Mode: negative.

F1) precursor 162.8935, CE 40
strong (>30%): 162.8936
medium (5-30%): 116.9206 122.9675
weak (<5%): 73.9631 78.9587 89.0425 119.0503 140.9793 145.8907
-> Likely inorganic or metal-containing ion. Confidence 0.65. The spectrum may be mixed. tR 1072 s.

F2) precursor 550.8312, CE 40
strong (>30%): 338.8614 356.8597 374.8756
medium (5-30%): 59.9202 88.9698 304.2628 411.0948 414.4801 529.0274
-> Likely inorganic or metal-containing ion. Confidence 0.80. The spectrum may be mixed. tR 1072 s.

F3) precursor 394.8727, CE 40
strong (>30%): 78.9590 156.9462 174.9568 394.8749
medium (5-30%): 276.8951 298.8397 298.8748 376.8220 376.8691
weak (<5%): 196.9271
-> Likely inorganic or metal-containing ion. Confidence 0.80. The spectrum may be mixed. tR 1073 s.

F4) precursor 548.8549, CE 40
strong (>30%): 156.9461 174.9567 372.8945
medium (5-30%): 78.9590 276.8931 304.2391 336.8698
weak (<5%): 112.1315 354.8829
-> Likely inorganic or metal-containing ion. Confidence 0.80. The spectrum may be mixed. tR 1073 s.

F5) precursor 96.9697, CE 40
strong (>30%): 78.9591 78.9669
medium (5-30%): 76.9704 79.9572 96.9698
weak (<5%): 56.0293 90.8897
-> Likely inorganic or metal-containing ion. This scan alone may not settle the call. Confidence 0.78. tR 1074 s.

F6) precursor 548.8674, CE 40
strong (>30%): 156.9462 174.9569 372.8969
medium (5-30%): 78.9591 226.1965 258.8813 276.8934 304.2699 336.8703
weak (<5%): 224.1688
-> Likely inorganic or metal-containing ion. Confidence 0.80. tR 1074 s.

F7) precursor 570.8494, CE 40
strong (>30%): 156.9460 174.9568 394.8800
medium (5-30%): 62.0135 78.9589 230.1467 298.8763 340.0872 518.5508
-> Likely inorganic or metal-containing ion. Confidence 0.80. tR 1074 s.

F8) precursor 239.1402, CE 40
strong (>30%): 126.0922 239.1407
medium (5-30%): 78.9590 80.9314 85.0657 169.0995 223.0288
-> Tentative composition C12H19N2O3-. Confidence 0.82. tR 1074 s.
Assigned peaks: 85.0657 C5H9O- | 126.0922 C7H12NO- | 239.1407 C12H19N2O3- precursor

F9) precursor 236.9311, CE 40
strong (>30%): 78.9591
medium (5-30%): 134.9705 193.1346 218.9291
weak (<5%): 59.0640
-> Likely inorganic or metal-containing ion. Confidence 0.80. The spectrum may be mixed. tR 1074 s.

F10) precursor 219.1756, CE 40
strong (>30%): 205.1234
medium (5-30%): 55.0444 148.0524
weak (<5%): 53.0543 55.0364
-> Tentative composition C15H23O-. Some main peaks are unassigned, so the spectrum may be mixed. tR 1075 s.

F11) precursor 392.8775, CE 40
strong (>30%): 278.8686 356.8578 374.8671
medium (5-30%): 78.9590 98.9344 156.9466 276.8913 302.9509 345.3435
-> Likely inorganic or metal-containing ion. Confidence 0.80. tR 1075 s.

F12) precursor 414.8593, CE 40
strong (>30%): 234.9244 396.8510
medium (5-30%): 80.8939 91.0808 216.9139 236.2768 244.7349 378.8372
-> Likely inorganic or metal-containing ion. Confidence 0.80. tR 1075 s.

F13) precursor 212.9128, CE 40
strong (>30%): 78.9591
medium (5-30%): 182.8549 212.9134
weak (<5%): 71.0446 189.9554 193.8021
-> Likely inorganic or metal-containing ion. Confidence 0.65. tR 1075 s.

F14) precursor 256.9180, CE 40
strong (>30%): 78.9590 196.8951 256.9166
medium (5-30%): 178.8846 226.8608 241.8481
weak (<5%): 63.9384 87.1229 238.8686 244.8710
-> Likely inorganic or metal-containing ion. Confidence 0.80. tR 1076 s.

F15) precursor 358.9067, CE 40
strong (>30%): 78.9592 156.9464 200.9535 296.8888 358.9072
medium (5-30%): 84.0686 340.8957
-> Likely inorganic or metal-containing ion. Confidence 0.80. tR 1076 s.

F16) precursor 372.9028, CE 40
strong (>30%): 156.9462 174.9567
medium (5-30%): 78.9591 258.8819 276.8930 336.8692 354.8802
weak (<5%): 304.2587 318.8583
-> Likely inorganic or metal-containing ion. Confidence 0.80. tR 1076 s.

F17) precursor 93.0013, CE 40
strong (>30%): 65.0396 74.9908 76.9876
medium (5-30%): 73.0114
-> Tentative composition C2H5O2S-. This ion alone may not settle the call. The spectrum may be mixed. tR 1077 s.

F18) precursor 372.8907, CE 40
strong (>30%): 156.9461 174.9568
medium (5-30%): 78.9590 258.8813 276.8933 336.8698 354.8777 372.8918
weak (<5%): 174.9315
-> Likely inorganic or metal-containing ion. Confidence 0.80. The spectrum may be mixed. tR 1077 s.

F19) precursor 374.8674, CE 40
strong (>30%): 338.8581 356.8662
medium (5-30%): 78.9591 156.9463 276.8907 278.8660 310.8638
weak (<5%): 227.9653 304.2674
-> Likely inorganic or metal-containing ion. Confidence 0.80. The spectrum may be mixed. tR 1077 s.

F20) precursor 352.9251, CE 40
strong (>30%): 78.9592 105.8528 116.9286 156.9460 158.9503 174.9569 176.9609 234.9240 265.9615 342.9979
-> Likely inorganic or metal-containing ion. Confidence 0.65. tR 1078 s.

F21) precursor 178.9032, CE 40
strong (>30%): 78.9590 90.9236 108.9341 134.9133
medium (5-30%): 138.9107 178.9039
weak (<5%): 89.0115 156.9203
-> Likely inorganic or metal-containing ion. Confidence 0.80. tR 1078 s.

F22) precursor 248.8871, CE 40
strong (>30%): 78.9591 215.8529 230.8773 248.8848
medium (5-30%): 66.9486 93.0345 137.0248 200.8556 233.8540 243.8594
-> Likely inorganic or metal-containing ion. Confidence 0.80. tR 1079 s.

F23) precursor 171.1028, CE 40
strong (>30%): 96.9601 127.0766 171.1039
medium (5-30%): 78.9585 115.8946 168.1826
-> Tentative composition C9H15O3-. The spectrum may be mixed. tR 1079 s.

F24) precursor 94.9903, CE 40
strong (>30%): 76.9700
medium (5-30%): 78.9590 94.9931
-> Tentative composition CH4O3P-. Some main peaks are unassigned, so the spectrum may be mixed. The spectrum may be mixed. tR 1080 s.

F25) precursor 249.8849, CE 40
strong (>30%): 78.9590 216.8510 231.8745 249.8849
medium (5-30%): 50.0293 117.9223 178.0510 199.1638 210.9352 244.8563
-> Likely inorganic or metal-containing ion. Confidence 0.80. tR 1080 s.

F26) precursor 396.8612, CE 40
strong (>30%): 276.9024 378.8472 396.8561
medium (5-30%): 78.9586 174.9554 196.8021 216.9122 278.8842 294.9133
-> Likely inorganic or metal-containing ion. Confidence 0.80. tR 1080 s.

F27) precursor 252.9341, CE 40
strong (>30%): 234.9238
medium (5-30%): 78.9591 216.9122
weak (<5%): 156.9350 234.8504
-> Likely inorganic or metal-containing ion. Confidence 0.80. tR 1080 s.

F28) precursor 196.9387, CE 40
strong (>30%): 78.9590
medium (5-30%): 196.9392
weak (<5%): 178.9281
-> Likely Medronic acid, O=P(O)(O)CP(=O)(O)O (CH6O6P2, [M+Na-2H]-). Class: Organic phosphonic acids and derivatives. This ion alone may not settle the call. Confidence 0.76. tR 1081 s.
Assigned peaks: 78.9590 O3P- metaphosphate | 196.9392 CH4NaO6P2- precursor

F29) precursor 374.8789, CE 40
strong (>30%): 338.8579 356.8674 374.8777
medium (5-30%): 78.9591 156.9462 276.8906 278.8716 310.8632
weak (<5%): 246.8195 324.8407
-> Likely inorganic or metal-containing ion. Confidence 0.80. tR 1081 s.

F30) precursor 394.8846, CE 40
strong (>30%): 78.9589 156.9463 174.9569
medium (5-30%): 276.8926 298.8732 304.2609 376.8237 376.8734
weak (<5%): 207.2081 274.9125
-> Likely inorganic or metal-containing ion. Confidence 0.80. tR 1081 s.

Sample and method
Instrument: Thermo Q Exactive HF-X Orbitrap
Sample: run type: pooled QC; method: negative ion data-dependent MS/MS; chromatography: HILIC; SeQuant ZIC- pHILIC (150 x 2.1mm,5um); material: Blood (serum)
Project: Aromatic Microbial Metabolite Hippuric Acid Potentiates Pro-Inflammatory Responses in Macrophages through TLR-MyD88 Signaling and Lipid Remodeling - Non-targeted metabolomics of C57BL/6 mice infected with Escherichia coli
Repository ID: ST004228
